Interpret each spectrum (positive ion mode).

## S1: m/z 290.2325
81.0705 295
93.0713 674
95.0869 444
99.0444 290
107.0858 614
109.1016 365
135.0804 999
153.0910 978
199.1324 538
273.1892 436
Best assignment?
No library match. No confident formula. Fragments with one fitting formula: 81.0705 C6H9+. RT 4.0 min.

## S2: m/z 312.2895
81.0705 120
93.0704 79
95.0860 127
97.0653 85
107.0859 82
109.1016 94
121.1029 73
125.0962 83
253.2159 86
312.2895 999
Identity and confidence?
Likely formula C19H38NO2 ([M]+, ion C19H38NO2+). RT 4.0 min.
Peak formulas, by exact mass: m/z 81.0705 C6H9+ | m/z 93.0704 C7H9+ | m/z 95.0860 C7H11+ | m/z 97.0653 C6H9O+ | m/z 107.0859 C8H11+ | m/z 109.1016 C8H13+ | m/z 253.2159 C16H29O2+ (loss of C3H9N) | m/z 312.2895 C19H38NO2+ precursor

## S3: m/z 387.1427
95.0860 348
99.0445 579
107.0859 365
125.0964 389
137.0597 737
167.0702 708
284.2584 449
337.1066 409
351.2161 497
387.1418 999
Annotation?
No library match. Candidate ion formulas, none certain: C21H23O7+ 0.35. Fragments with one fitting formula: 107.0859 C8H11+, 99.0445 C5H7O2+, 95.0860 C7H11+. RT 3.7 min.

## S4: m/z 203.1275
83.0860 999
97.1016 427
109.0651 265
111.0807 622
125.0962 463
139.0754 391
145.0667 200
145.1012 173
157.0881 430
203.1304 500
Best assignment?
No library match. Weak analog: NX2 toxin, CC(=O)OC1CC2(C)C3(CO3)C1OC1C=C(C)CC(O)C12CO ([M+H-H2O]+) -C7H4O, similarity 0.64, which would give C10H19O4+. Candidate ion formulas, none certain: C10H19O4+ 0.89. The first would be C10H18O4 as [M+H]+. Under C10H19O4+: peaks explained: 139.0754 C8H11O2+, 111.0807 C7H11O+, 109.0651 C7H9O+, 97.1016 C7H13+, 83.0860 C6H11+. RT 3.6 min.

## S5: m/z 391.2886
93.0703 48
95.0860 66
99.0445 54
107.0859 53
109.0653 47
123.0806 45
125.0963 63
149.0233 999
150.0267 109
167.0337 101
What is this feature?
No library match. Candidate ion formulas, none certain: C21H43O4S+ 0.12. Fragments with one fitting formula: 107.0859 C8H11+, 99.0445 C5H7O2+, 95.0860 C7H11+. RT 3.8 min.

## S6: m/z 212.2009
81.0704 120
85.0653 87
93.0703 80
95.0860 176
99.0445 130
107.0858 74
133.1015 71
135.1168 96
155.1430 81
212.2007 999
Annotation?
Ion formula C13H26NO+; adduct and structure open. RT 3.7 min.

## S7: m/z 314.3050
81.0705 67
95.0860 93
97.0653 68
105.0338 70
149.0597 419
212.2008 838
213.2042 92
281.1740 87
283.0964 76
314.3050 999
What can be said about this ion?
Likely formula C19H39NO2 ([M+H]+, ion C19H40NO2+). RT 3.7 min.
Peak formulas, by exact mass: m/z 81.0705 C6H9+ | m/z 95.0860 C7H11+ | m/z 97.0653 C6H9O+ | m/z 212.2008 C13H26NO+ | m/z 314.3050 C19H40NO2+ precursor

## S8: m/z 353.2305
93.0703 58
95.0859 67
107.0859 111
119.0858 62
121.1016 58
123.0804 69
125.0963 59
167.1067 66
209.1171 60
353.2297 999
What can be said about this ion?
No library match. No confident formula. Fragments with one fitting formula: 119.0858 C9H11+, 107.0859 C8H11+, 95.0859 C7H11+, 93.0703 C7H9+. RT 3.8 min.

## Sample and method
Species named by the depositors: Bike
Mass spectrometer: Q Exactive
Study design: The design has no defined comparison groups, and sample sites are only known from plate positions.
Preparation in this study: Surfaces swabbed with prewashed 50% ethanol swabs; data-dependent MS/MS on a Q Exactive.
Extract: 50% ethanol swab
Setting: bike and helmet surfaces
Material: swab of bike, helmet or lock surface
Study: Wide MS Course Human Habitat Group 1
